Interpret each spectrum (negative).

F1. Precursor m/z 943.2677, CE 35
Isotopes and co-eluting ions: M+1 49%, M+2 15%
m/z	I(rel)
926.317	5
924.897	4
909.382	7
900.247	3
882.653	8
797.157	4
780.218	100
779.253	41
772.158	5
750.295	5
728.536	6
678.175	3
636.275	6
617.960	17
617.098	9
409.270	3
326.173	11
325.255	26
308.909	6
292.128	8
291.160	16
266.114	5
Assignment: Best ion formula, uncertain: C48H47O20-. A better scan would help confirm this. Estimated probability 0.75. RT = 60.8 min.
Peak assignments: m/z 797.157 C37H33O20- | m/z 780.218 C46H36O12-• | m/z 617.098 C24H25O19- | m/z 326.173 C17H26O6-• | m/z 325.255 C23H33O- | m/z 291.160 C17H23O4-

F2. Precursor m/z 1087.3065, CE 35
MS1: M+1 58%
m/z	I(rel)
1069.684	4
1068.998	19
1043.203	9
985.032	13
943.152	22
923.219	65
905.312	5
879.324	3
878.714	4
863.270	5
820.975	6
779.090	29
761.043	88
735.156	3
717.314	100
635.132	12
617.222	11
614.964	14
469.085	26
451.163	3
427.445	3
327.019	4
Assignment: Best ion formula, uncertain: C54H55O24-. A better scan would help confirm this. RT = 60.5 min

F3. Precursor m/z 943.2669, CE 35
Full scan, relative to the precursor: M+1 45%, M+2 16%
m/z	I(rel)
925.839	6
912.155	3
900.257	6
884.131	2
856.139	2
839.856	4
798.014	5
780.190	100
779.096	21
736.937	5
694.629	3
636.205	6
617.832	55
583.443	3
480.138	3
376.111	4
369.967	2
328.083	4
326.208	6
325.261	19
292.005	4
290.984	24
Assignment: Best ion formula, uncertain: C48H47O20-. A better scan would help confirm this. Estimated probability 0.73. RT = 61.5 min.
Peak assignments: m/z 780.190 C38H36O18-• | m/z 290.984 C5H7O14-

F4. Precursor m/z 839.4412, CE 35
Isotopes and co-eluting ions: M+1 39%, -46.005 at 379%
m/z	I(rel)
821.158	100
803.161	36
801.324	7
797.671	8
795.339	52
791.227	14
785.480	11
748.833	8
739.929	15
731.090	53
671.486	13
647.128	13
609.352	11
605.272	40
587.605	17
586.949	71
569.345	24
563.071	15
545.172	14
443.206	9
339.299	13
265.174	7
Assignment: Best ion formula, uncertain: C43H67O16-. A better scan would help confirm this. Much of the strong signal is not assigned to this ion. RT = 61.7 min

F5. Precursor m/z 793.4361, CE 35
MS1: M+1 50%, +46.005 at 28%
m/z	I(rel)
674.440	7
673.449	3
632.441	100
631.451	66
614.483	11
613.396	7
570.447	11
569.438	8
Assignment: The ion is C42H65O14-. A better scan would help confirm this. RT = 61.7 min

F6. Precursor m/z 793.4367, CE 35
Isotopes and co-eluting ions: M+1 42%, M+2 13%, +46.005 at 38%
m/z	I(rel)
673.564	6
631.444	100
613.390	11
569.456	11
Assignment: The ion is C42H65O14-. A better scan would help confirm this. RT = 61.6 min

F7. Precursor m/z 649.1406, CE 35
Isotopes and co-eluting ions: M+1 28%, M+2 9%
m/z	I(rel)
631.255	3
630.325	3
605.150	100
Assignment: Ranked ion formulas (unconfirmed): C29H29O17- (44% of fragment height). Precursor loses CO2 to 605.150. RT = 61.4 min

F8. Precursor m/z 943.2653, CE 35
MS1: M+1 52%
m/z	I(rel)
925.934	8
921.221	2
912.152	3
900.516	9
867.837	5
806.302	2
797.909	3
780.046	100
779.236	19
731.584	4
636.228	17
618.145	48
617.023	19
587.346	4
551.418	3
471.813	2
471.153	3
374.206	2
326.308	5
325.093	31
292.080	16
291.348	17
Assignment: Best ion formula, uncertain: C48H47O20-. RT = 61.5 min

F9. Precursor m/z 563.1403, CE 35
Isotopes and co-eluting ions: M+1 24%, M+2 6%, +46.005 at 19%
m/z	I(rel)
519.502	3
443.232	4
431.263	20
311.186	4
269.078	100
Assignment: Best ion formula, uncertain: C26H27O14-. This ion alone may not settle the call. Much of the strong signal is not assigned to this ion. RT = 61.6 min

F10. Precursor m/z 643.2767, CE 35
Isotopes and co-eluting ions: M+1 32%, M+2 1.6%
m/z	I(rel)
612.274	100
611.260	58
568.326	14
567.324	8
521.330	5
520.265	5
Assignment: Best ion formula, uncertain: C35H39N4O8-. A better scan would help confirm this. RT = 60.6 min

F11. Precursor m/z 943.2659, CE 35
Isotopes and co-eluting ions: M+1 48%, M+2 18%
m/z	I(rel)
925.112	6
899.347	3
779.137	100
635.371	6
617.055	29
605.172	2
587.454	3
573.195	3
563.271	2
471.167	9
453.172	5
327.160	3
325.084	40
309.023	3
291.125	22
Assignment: Best ion formula, uncertain: C48H47O20-. A better scan would help confirm this. Much of the strong signal is not assigned to this ion. RT = 60.8 min

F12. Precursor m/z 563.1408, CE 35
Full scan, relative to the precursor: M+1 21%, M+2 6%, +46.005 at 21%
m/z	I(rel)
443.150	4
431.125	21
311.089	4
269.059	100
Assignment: Best ion formula, uncertain: C26H27O14-. This ion alone may not settle the call. RT = 61.0 min

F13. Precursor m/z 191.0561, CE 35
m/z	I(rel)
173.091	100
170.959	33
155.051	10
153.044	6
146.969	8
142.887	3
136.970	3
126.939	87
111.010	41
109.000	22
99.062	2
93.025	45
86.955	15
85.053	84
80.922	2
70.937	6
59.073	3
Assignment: Best ion formula, uncertain: C7H11O6-. Much of the strong signal is not assigned to this ion. RT = 61.5 min

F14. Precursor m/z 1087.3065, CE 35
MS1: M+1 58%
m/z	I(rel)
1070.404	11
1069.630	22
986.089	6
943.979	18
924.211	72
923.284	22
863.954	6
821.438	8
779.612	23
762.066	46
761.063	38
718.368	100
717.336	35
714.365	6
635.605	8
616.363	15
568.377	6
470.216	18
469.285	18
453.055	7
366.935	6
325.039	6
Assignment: Best ion formula, uncertain: C54H55O24-. A better scan would help confirm this. Estimated probability 0.77. RT = 60.5 min.
Peak assignments: m/z 924.211 C47H40O20-• | m/z 761.063 C35H21O20- | m/z 470.216 C23H34O10-•

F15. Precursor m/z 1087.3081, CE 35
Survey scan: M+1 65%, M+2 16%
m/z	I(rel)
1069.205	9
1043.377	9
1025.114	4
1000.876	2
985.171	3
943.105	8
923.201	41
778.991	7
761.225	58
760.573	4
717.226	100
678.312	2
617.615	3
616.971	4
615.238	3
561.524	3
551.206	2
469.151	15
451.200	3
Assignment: Best ion formula, uncertain: C54H55O24-. Estimated probability 0.81. RT = 61.1 min.
Peak assignments: m/z 923.201 C47H39O20- | m/z 761.225 C43H37O13- | m/z 717.226 C31H41O19- | m/z 469.151 C25H25O9-

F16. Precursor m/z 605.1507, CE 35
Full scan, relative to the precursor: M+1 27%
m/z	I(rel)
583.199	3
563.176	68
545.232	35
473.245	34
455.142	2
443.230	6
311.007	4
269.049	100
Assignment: Best ion formula, uncertain: C28H29O15-. Much of the strong signal is not assigned to this ion. RT = 61.1 min

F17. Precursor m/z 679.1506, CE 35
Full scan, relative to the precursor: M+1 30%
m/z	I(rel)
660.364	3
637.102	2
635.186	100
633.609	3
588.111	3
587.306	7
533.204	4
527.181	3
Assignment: Best ion formula, uncertain: C30H31O18-. Much of the strong signal is not assigned to this ion. RT = 61.3 min

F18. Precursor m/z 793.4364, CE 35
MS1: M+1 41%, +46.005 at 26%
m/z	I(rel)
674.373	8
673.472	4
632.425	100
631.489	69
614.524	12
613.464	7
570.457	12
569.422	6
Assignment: The ion is C42H65O14-. A better scan would help confirm this. RT = 61.7 min

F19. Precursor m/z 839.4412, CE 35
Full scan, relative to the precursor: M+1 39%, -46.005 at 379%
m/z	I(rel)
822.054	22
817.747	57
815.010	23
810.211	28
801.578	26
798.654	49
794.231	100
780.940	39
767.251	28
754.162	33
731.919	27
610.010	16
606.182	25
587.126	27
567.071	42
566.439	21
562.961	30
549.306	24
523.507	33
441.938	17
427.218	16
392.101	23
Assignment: Best ion formula, uncertain: C43H67O16-. A better scan would help confirm this. Much of the strong signal is not assigned to this ion. RT = 61.7 min

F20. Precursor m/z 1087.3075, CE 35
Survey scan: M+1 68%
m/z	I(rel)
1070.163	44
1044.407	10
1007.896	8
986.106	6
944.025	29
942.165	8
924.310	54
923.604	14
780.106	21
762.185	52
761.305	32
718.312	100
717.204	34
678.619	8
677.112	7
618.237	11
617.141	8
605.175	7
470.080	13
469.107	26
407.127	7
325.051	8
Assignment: Best ion formula, uncertain: C54H55O24-. Estimated probability 0.79. RT = 60.5 min.
Peak assignments: m/z 780.106 C32H28O23-• | m/z 762.185 C31H38O22-• | m/z 718.312 C44H46O9-• | m/z 717.204 C34H37O17- | m/z 677.112 C33H25O16- | m/z 617.141 C18H33O23- | m/z 605.175 C25H33O17-

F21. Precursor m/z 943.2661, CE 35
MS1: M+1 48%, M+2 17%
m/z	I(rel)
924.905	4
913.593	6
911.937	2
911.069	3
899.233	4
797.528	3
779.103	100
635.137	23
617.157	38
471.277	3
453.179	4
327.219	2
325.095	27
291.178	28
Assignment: Best ion formula, uncertain: C48H47O20-. A better scan would help confirm this. RT = 61.4 min

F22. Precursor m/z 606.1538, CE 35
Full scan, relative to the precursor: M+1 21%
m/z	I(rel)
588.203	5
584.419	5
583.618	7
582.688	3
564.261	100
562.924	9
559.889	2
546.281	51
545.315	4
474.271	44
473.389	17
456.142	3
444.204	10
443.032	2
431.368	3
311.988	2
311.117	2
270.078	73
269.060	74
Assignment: The ion is C28H29O15-. What was isolated is the M+1 isotope of that ion. RT = 61.2 min

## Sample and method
Listed for the study as a whole: Petroselinum crispum, blank sample
Instrument: LTQ-FT (Thermo Fisher Scientific)
This injection: organism: Petroselinum crispum; treatment: greenhouse grown; tissue: shoot
Dataset: LC-MS analysis of parsley
